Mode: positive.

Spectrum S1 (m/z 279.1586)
  109.0987 [4.4%]
  116.0004 [4.4%]
  121.0250 [6.3%]
  125.9722 [4.6%]
  149.0225 [100.0%] (C8H5O3+)
  150.0251 [23.0%]
  156.8908 [4.4%]
  180.8955 [4.3%]
  180.9551 [5.3%]
  190.9583 [4.3%]
  202.9438 [4.8%]
  205.0888 [14.7%]
  206.0338 [4.8%]
  206.0909 [8.7%]
  215.9653 [4.3%]
  244.0922 [4.3%]
  248.0074 [5.1%]
  261.8910 [4.4%]
Call: Tentatively Dibutyl phthalate, CCCCOC(=O)c1ccccc1C(=O)OCCCC or a related isomer (C16H22O4, [M+H]+). A better scan would help confirm this. RT = 539 s.
Possible structures for C16H22O4 [M+H]+ (probability): Dibutyl phthalate, CCCCOC(=O)c1ccccc1C(=O)OCCCC: 0.19; Butyl isobutyl phthalate, CCCCOC(=O)c1ccccc1C(=O)OCC(C)C: 0.03; not listed: 0.78

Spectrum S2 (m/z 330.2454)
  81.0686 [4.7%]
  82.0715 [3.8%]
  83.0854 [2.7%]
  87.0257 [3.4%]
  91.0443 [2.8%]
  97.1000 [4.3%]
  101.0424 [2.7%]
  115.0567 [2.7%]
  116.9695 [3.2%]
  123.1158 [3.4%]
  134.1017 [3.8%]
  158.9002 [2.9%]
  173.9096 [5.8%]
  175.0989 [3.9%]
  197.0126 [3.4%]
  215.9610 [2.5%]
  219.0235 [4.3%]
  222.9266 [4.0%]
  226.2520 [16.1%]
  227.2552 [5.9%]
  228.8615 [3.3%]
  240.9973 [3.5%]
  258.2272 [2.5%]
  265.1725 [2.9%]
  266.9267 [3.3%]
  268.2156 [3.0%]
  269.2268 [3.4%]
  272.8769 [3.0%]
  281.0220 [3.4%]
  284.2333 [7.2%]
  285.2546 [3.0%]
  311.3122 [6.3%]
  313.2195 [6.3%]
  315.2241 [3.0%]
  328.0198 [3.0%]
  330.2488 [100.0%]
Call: Precursor loses NH3 to 313.2195. Small ions: 123.1158 C9H15+, 97.1000 C7H13+, 83.0854 C6H11+. Formula: undetermined. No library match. RT = 536 s

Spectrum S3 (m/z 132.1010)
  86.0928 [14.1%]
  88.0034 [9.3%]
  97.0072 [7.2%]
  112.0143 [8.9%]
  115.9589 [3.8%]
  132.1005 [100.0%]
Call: The ion is C6H14NO2+. RT = 536 s

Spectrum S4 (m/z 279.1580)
  121.0296 [4.2%]
  149.0227 [100.0%] (C8H5O3+)
  150.0271 [10.3%]
  205.0869 [13.6%]
Call: C16H23O4+; most likely C16H22O4 as [M+H]+. No structure assigned. A better scan would help confirm this. RT = 540 s.
Possible structures for C16H22O4 [M+H]+ (probability): Dibutyl phthalate, CCCCOC(=O)c1ccccc1C(=O)OCCCC: 0.23; Diisobutyl phthalate, CC(C)COC(=O)c1ccccc1C(=O)OCC(C)C: 0.03; not listed: 0.74

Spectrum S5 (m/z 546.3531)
  86.0955 [6.9%] (C5H12N+)
  104.1062 [39.6%] (C5H14NO+)
  146.9809 [6.7%] (C2H5NaO4P+)
  184.0724 [4.5%]
  341.3055 [12.5%]
  487.2800 [65.8%] (C23H45NaO7P+ loss of C3H9N)
  488.2830 [16.5%]
  506.3604 [3.8%] (C26H53NO6P+ loss of HNaO)
  543.3464 [29.6%]
  543.8488 [22.1%]
  544.3501 [8.2%]
  546.3529 [100.0%] (C26H54NNaO7P+ precursor)
Call: Likely the lipid LPC 18:0 (C26H54NO7P, [M+Na]+). RT = 554 s

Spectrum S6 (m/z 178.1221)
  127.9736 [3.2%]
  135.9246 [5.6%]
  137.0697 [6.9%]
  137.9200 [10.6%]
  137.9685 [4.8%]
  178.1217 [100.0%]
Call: Best ion formula, uncertain: C11H16NO+. A better scan would help confirm this. RT = 549 s

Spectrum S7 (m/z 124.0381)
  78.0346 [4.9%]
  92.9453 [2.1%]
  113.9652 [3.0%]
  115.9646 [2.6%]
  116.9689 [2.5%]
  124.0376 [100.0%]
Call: Best ion formula, uncertain: C6H6NO2+. RT = 545 s

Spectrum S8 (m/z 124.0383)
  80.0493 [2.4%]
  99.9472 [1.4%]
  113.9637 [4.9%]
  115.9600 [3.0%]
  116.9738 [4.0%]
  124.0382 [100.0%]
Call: Best ion formula, uncertain: C6H6NO2+. A better scan would help confirm this. RT = 546 s

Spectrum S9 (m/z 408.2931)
  81.0697 [21.1%] (C6H9+)
  84.0929 [7.1%]
  95.0825 [11.6%]
  97.0990 [8.2%]
  98.9865 [8.8%]
  107.0896 [7.5%]
  119.0169 [6.0%]
  121.1008 [18.3%] (C9H13+)
  122.1062 [21.3%]
  123.1169 [25.6%] (C9H15+)
  135.1196 [20.4%]
  136.0411 [100.0%] (C4H10NO2S+)
  137.1344 [21.3%]
  149.1337 [11.0%]
  163.1472 [5.8%] (C12H19+)
  163.9470 [6.9%]
  165.9755 [7.7%]
  177.0220 [5.8%]
  177.1654 [7.1%]
  184.0732 [21.3%]
  192.9601 [5.6%]
  203.0519 [9.2%] (C12H11OS+)
  204.1773 [6.0%] (C11H26NS+)
  205.1942 [19.4%] (C15H25+)
  217.1974 [12.9%] (C13H29S+)
  238.9396 [9.2%]
  247.9993 [7.1%]
  273.2547 [16.3%] (C20H33+)
  293.1131 [7.5%]
  304.1628 [6.0%]
  331.9128 [6.2%]
  339.1874 [7.5%]
  339.2248 [10.1%]
  364.9016 [7.3%]
  392.2832 [6.7%]
  408.2932 [91.0%] (C24H42NO2S+ precursor)
Call: C24H42NO2S+; most likely C24H41NO2S as [M+H]+. No structure assigned. A better scan would help confirm this. RT = 538 s.
Possible structures for C24H41NO2S [M+H]+ (probability): COC(=O)C(N)CSCC=C(C)CCC=C(C)CCC=C(C)CCC=C(C)C: 0.26; COC(=O)C(CS)NCC=C(C)CCC=C(C)CCC=C(C)CCC=C(C)C: 0.04; COC(=O)C(N)CSC(C=C(C)CCC=C(C)C)CC=C(C)CCC=C(C)C: 0.03; not listed: 0.67

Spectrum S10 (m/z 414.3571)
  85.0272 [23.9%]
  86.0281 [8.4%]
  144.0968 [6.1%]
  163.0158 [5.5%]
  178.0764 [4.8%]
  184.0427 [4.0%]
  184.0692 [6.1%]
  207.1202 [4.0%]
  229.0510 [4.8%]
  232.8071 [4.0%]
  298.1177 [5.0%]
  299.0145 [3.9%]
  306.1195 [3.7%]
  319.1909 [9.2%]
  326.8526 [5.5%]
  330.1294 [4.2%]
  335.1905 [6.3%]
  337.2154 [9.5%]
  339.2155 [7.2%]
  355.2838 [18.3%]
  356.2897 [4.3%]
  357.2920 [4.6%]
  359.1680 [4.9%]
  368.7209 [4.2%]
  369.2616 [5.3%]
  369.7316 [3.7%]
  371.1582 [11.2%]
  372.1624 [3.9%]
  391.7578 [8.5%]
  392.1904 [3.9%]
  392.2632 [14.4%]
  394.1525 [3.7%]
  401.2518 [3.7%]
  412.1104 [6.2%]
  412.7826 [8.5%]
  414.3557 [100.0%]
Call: Best ion formula, uncertain: C24H48NO4+. RT = 543 s

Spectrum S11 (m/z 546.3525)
  86.0945 [5.2%]
  97.0985 [2.1%]
  121.1018 [1.8%] (C9H13+)
  124.9964 [1.9%]
  136.0612 [2.3%]
  146.9810 [44.4%] (C2H5NaO4P+)
  147.9777 [2.1%] (C3H3NO4P+)
  153.1259 [1.8%] (C10H17O+)
  184.0742 [5.6%] (C12H10NO+)
  190.1238 [2.1%]
  202.2577 [2.9%]
  240.1002 [4.5%]
  243.2349 [2.1%]
  256.0662 [2.4%]
  321.9272 [1.8%]
  336.1499 [2.0%]
  341.3051 [19.1%]
  342.3120 [7.6%]
  358.0085 [1.8%]
  363.2739 [2.4%]
  386.7297 [2.9%]
  401.1369 [1.9%]
  410.0508 [2.4%]
  447.2220 [2.5%]
  456.6526 [2.9%]
  485.2646 [1.9%]
  487.2735 [22.5%] (C23H45NaO7P+ loss of C3H9N)
  488.2801 [4.2%]
  501.5011 [2.1%]
  503.7254 [2.1%]
  506.3587 [2.9%]
  527.1583 [2.5%]
  543.3510 [10.0%]
  543.8452 [10.3%]
  544.3434 [5.5%]
  546.3536 [100.0%] (C26H54NNaO7P+ precursor)
Call: A weak lead: PC O-18:0, C26H54NO7P, [M+Na]+. RT = 545 s

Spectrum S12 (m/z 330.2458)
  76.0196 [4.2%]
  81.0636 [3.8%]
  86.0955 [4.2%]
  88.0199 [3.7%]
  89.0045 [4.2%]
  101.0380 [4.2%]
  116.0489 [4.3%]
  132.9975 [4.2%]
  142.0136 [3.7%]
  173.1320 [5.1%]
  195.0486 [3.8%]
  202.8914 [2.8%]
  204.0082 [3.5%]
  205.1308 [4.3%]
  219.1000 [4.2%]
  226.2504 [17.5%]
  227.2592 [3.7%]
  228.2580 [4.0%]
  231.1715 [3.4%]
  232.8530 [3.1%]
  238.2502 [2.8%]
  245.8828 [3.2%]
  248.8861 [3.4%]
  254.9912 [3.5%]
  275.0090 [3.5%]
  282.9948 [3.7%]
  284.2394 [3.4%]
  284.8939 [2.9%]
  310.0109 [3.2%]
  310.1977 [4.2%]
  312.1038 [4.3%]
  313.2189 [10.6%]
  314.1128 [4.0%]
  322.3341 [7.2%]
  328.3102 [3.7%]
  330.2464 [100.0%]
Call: Precursor loses NH3 to 313.2189, CH2O2 to 284.2394. Small ions: 116.0489 C8H6N+, 101.0380 C8H5+, 86.0955 C5H12N+. Formula: undetermined. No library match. RT = 537 s

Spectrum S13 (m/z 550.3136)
  83.0861 [5.5%] (C6H11+)
  86.0969 [5.8%] (C5H12N+)
  88.0386 [12.4%] (C3H6NO2+)
  104.1053 [10.9%] (C5H14NO+)
  106.0503 [21.2%] (C3H8NO3+)
  117.9608 [6.5%]
  121.1049 [5.1%]
  173.0222 [8.2%]
  184.0716 [100.0%] (C5H15NO4P+)
  227.1162 [4.8%]
  228.9697 [7.1%]
  260.0529 [4.8%]
  291.2653 [20.8%] (C20H35O+)
  363.2825 [6.8%]
  365.3038 [91.9%] (C23H41O3+)
  366.3078 [23.7%]
  378.2943 [11.2%]
  378.7762 [5.2%]
  379.2943 [4.9%] (C20H44O4P+)
  425.7132 [4.8%]
  445.2753 [12.9%]
  454.7833 [7.1%]
  504.6136 [4.8%]
  506.3638 [5.6%]
  511.6976 [5.2%]
  526.9918 [9.3%]
  527.9974 [6.8%]
  528.4929 [4.8%]
  530.3903 [7.3%]
  532.3015 [15.5%] (C26H47NO8P+ loss of H2O)
  533.3058 [6.1%]
  539.5024 [4.8%]
  547.3815 [12.3%]
  548.2764 [12.1%]
  548.3715 [83.9%]
  550.3145 [62.2%] (C26H49NO9P+ precursor)
Call: A weak lead: LPS 20:2, C26H48NO9P, [M+H]+. RT = 536 s

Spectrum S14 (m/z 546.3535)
  85.1020 [1.8%] (C6H13+)
  86.0952 [8.1%] (C5H12N+)
  105.1077 [1.8%]
  124.9983 [3.9%]
  146.9802 [43.1%] (C2H5NaO4P+)
  184.0718 [6.6%]
  212.0481 [1.9%]
  240.0958 [2.3%]
  341.3032 [28.5%] (C21H41O3+)
  342.3110 [5.2%]
  412.0198 [2.0%]
  487.2789 [29.4%] (C23H45NaO7P+ loss of C3H9N)
  488.2738 [3.4%] (C22H44NNaO7P+ loss of C4H10)
  543.3475 [12.9%]
  543.8464 [4.5%]
  544.3429 [3.2%]
  546.3524 [100.0%] (C26H54NNaO7P+ precursor)
Call: A weak lead: LPC 18:0, C26H54NO7P, [M+Na]+. RT = 544 s

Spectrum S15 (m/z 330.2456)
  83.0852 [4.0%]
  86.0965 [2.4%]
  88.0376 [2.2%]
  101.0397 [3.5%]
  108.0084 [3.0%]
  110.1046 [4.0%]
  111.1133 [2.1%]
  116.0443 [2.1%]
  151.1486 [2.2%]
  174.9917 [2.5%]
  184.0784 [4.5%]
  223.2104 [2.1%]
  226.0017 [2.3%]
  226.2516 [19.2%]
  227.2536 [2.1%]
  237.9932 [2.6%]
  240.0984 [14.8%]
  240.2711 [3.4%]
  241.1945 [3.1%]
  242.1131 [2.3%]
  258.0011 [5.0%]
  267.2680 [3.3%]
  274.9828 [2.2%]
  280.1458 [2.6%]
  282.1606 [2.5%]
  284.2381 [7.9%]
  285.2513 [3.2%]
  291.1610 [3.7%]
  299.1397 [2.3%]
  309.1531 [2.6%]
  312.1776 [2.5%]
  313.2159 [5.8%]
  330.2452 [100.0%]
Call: Precursor loses CH2O2 to 284.2381. Small ions: 88.0376 C3H6NO2+, 86.0965 C5H12N+, 83.0852 C6H11+. Formula: undetermined. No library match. RT = 545 s

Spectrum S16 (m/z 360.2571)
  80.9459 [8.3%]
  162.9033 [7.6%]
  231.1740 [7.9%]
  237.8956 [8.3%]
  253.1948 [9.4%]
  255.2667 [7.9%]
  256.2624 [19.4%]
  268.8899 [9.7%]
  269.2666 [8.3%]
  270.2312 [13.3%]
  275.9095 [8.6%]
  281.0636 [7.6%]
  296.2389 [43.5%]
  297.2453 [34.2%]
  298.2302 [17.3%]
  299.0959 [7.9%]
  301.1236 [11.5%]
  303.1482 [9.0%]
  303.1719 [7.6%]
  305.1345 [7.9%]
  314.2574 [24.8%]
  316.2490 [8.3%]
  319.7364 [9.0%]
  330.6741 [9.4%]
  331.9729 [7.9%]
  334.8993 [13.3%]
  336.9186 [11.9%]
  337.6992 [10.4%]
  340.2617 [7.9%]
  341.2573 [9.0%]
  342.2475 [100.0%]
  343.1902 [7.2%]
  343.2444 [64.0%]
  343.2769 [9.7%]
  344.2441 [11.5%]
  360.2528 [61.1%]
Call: The ion is C19H38NO3S+. A better scan would help confirm this. RT = 537 s

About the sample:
Sample origin: Mus musculus
Instrument: maXis
Health: autism spectrum disorder model
Title: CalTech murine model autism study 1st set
